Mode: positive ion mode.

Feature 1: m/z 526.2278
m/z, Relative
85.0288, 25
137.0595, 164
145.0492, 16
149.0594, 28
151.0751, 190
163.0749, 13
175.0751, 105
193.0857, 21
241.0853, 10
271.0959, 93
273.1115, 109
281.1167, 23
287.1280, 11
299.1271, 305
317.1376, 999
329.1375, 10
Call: [M+NH4]+ of C25H32O11; a weak lead is 4,7'-Epoxy-3'-methoxy-4',5,9,9'-lignanetetrol 9'-glucoside, COc1cc(C2Oc3c(O)cc(CCCO)cc3C2COC2OC(CO)C(O)C(O)C2O)ccc1O or something close to it. Likely class: 2-arylbenzofuran flavonoids. RT 3.8 min.
Possible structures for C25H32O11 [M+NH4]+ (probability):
- 4,7'-Epoxy-3'-methoxy-4',5,9,9'-lignanetetrol 9'-glucoside, COc1cc(C2Oc3c(O)cc(CCCO)cc3C2COC2OC(CO)C(O)C(O)C2O)ccc1O: 0.28
- Massonianoside D, COc1cc(C2Oc3c(O)cc(CCCO)cc3C2CO)ccc1OC1OC(CO)C(O)C(O)C1O: 0.04
- none of these: 0.68
Peak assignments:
- m/z 137.0595 C8H9O2+
- m/z 151.0751 C9H11O2+
- m/z 175.0751 C11H11O2+
- m/z 271.0959 C16H15O4+
- m/z 273.1115 C16H17O4+
- m/z 299.1271 C18H19O4+
- m/z 317.1376 C18H21O5+

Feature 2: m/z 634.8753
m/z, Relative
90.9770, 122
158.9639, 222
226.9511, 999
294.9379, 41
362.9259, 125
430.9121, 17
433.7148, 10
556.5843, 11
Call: Reads as inorganic or metal-containing ion. RT 1.9 min.

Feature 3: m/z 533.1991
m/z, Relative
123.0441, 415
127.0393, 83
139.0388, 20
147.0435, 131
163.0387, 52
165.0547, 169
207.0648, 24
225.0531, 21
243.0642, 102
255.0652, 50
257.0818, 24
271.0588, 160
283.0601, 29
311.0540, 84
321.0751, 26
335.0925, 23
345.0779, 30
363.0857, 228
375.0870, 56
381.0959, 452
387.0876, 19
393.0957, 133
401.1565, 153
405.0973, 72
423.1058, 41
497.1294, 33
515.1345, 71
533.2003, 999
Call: C25H34NaO11+; most likely C25H34O11 as [M+Na]+. No structure assigned. RT 4.1 min.
Peak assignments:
- m/z 123.0441 C7H7O2+
- m/z 127.0393 C6H7O3+
- m/z 139.0388 C7H7O3+
- m/z 147.0435 C9H7O2+
- m/z 163.0387 C9H7O3+
- m/z 165.0547 C9H9O3+
- m/z 207.0648 C11H11O4+
- m/z 225.0531 C12H10NaO3+
- m/z 255.0652 C15H11O4+
- m/z 257.0818 C15H13O4+
- m/z 271.0588 C13H12NaO5+
- m/z 283.0601 C16H11O5+
- m/z 311.0540 C15H12NaO6+
- m/z 345.0779 C12H18NaO10+
- m/z 401.1565 C20H26NaO7+
- m/z 533.2003 precursor

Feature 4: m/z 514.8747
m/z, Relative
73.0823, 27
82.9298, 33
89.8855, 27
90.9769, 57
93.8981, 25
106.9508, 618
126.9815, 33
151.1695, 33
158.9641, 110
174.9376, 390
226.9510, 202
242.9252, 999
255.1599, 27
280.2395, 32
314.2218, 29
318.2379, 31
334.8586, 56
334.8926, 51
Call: Reads as inorganic or metal-containing ion. RT 1.9 min.

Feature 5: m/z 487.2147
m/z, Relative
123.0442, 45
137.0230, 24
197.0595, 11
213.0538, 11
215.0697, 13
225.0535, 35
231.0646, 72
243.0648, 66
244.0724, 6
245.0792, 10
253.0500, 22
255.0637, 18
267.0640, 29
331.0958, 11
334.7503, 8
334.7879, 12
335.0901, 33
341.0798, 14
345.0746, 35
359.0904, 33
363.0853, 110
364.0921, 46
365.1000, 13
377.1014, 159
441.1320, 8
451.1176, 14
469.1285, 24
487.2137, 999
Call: The ion is C21H36NaO11+. A better scan would help confirm this. RT 4.2 min.

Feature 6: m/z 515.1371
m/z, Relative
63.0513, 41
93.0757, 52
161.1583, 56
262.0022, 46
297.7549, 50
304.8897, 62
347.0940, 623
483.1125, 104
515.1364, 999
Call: Tentative composition C20H28NaO14+. RT 3.1 min.
Possible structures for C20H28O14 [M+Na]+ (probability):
- Cc1cc(OC2OC(COC3OC(CO)C(O)C(O)C3O)C(O)C(O)C2O)cc(O)c1C(=O)O: 0.11
- none of these: 0.89
Peak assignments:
- m/z 347.0940 C12H20NaO10+
- m/z 483.1125 C19H24NaO13+ (loss of CH4O)
- m/z 515.1364 precursor

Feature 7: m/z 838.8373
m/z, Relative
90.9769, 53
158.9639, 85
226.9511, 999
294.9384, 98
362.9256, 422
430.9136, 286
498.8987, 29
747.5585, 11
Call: Likely salt cluster ion: C12H8O20F6Na11+. RT 1.8 min.

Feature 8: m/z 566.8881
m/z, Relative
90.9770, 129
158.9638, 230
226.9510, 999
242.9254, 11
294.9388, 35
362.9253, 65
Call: Reads as inorganic or metal-containing ion. RT 1.9 min.

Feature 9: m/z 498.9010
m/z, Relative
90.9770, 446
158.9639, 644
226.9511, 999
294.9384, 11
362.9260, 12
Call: Likely salt cluster ion: C7H3O10F6Na6+. RT 1.8 min.

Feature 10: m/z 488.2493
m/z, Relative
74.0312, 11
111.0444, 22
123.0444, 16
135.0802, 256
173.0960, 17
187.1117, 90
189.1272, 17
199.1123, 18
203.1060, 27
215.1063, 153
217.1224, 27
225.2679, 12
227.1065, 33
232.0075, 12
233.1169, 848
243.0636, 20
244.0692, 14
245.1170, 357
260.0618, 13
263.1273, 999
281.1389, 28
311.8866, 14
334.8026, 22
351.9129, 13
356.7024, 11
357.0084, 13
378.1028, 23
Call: Tentative composition C23H38NO10+. Likely class: Prenol lipids. RT 4.4 min.
Peak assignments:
- m/z 135.0802 C9H11O+
- m/z 187.1117 C13H15O+
- m/z 215.1063 C14H15O2+
- m/z 233.1169 C14H17O3+
- m/z 245.1170 C15H17O3+
- m/z 263.1273 C15H19O4+

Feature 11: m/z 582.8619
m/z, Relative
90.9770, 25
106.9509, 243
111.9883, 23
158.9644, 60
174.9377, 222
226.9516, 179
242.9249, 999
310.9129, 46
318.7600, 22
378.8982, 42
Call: Reads as inorganic or metal-containing ion. RT 1.9 min.

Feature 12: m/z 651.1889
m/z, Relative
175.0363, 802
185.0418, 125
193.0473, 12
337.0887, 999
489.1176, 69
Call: Tentative composition C28H36NaO16+. Likely class: Organooxygen compounds. RT 3.9 min.
Peak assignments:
- m/z 175.0363 C8H8NaO3+
- m/z 185.0418 C6H10NaO5+
- m/z 337.0887 C14H18NaO8+

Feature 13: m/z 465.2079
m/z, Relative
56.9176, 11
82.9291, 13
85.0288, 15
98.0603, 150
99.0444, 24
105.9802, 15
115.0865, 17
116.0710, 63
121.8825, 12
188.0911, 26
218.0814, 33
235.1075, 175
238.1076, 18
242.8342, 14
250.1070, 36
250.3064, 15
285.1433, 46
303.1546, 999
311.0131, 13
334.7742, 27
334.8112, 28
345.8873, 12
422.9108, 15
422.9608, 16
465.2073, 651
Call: [M+H]+ of C19H32N2O11; a weak lead is COC1=C(NC(CCC(N)=O)COC2OC(CO)C(O)C(O)C2O)CC(O)(CO)CC1=O or something close to it. RT 1.9 min.
Possible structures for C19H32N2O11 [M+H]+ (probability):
- COC1=C(NC(CCC(N)=O)COC2OC(CO)C(O)C(O)C2O)CC(O)(CO)CC1=O: 0.38
- COC1=C(NC(CCC(N)=O)COC2C(CO)OC(O)C(O)C2O)CC(O)(CO)CC1=O: 0.18
- COC1=C(NC(CO)CCC(N)=O)CC(CO)(OC2C(CO)OC(O)C(O)C2O)CC1=O: 0.03
- none of these: 0.41
Peak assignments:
- m/z 98.0603 C5H8NO+
- m/z 116.0710 C5H10NO2+
- m/z 235.1075 C12H15N2O3+
- m/z 285.1433 C13H21N2O5+
- m/z 303.1546 C13H23N2O6+
- m/z 465.2073 precursor

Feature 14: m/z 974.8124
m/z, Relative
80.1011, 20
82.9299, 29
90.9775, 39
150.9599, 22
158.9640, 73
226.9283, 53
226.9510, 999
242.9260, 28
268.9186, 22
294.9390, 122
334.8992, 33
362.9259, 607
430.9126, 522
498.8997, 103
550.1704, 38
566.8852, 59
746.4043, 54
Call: Likely salt cluster ion: C14H14O28Na15+. RT 1.8 min.

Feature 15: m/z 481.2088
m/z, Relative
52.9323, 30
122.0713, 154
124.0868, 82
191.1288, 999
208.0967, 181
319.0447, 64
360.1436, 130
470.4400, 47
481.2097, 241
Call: By mass alone: 124.0868 C6H10N3+, 122.0713 C6H8N3+. No formula scored well. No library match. RT 2.0 min.

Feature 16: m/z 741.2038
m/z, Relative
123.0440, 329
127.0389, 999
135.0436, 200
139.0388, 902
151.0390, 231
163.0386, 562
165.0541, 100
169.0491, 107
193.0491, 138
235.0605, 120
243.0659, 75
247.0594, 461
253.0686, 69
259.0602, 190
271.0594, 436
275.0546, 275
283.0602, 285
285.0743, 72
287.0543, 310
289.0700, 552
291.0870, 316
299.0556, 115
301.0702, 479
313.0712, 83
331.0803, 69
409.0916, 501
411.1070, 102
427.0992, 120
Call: C36H37O17+; most likely C36H36O17 as [M+H]+. No structure assigned. Likely class: Flavonoids. RT 2.0 min.
Possible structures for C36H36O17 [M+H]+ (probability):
- 7-O-Glucopyranosylcatechin-(4alpha->8)-catechin, OCC1OC(Oc2cc(O)c3c(c2)OC(c2ccc(O)c(O)c2)C(O)C3c2c(O)cc(O)c3c2OC(c2ccc(O)c(O)c2)C(O)C3)C(O)C(O)C1O: 0.06
- OCC1OC(OC2C(c3ccc(O)c(O)c3)Oc3cc(O)cc(O)c3C2c2c(O)cc(O)c3c2OC(c2ccc(O)c(O)c2)C(O)C3)C(O)C(O)C1O: 0.05
- none of these: 0.89
Peak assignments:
- m/z 123.0440 C7H7O2+
- m/z 127.0389 C6H7O3+
- m/z 135.0436 C8H7O2+
- m/z 139.0388 C7H7O3+
- m/z 151.0390 C8H7O3+
- m/z 163.0386 C9H7O3+
- m/z 165.0541 C9H9O3+
- m/z 169.0491 C8H9O4+
- m/z 193.0491 C10H9O4+
- m/z 235.0605 C12H11O5+
- m/z 243.0659 C14H11O4+
- m/z 247.0594 C13H11O5+
- m/z 259.0602 C14H11O5+
- m/z 271.0594 C15H11O5+
- m/z 275.0546 C14H11O6+
- m/z 283.0602 C16H11O5+
- m/z 287.0543 C15H11O6+
- m/z 289.0700 C15H13O6+
- m/z 291.0870 C15H15O6+
- m/z 299.0556 C16H11O6+
- m/z 301.0702 C16H13O6+
- m/z 313.0712 C17H13O6+
- m/z 331.0803 C17H15O7+
- m/z 409.0916 C22H17O8+
- m/z 411.1070 C22H19O8+

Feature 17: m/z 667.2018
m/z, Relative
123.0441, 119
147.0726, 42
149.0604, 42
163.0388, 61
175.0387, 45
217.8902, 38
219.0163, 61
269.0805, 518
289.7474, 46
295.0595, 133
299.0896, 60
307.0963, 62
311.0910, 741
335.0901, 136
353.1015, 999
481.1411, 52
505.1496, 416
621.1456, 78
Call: Tentative composition C34H35O14+. RT 4.1 min.
Peak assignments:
- m/z 123.0441 C7H7O2+
- m/z 149.0604 C9H9O2+
- m/z 163.0388 C9H7O3+
- m/z 175.0387 C10H7O3+
- m/z 269.0805 C16H13O4+
- m/z 295.0595 C17H11O5+
- m/z 307.0963 C19H15O4+
- m/z 311.0910 C18H15O5+
- m/z 335.0901 C20H15O5+
- m/z 353.1015 C20H17O6+
- m/z 505.1496 C28H25O9+

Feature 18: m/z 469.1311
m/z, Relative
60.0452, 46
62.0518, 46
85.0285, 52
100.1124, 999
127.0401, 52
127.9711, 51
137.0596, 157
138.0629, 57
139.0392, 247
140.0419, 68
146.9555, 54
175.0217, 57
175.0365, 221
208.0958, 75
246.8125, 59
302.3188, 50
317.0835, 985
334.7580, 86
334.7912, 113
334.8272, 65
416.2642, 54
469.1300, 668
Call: Tentative composition C19H26NaO12+. RT 3.9 min.
Possible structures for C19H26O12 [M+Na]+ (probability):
- Gaultherin, COC(=O)c1ccccc1OC1OC(COC2OCC(O)C(O)C2O)C(O)C(O)C1O: 0.09
- Bungeiside D, CC(=O)c1ccc(OC2OC(COC3OCC(O)C(O)C3O)C(O)C(O)C2O)cc1O: 0.04
- none of these: 0.87
Peak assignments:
- m/z 85.0285 C4H5O2+
- m/z 137.0596 C8H9O2+
- m/z 139.0392 C7H7O3+
- m/z 175.0217 C4H8NaO6+
- m/z 175.0365 C8H8NaO3+
- m/z 317.0835 C11H18NaO9+
- m/z 469.1300 precursor

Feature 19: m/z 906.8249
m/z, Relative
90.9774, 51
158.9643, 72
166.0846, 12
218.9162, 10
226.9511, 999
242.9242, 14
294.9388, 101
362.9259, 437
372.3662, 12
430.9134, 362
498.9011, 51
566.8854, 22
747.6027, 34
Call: Likely salt cluster ion: C13H13O26Na14+. RT 1.8 min.

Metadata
Organism or sample type: Larix laricina
Acquired on: Orbitrap Fusion
Run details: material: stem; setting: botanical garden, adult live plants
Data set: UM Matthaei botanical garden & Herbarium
Keywords: Plant peptides
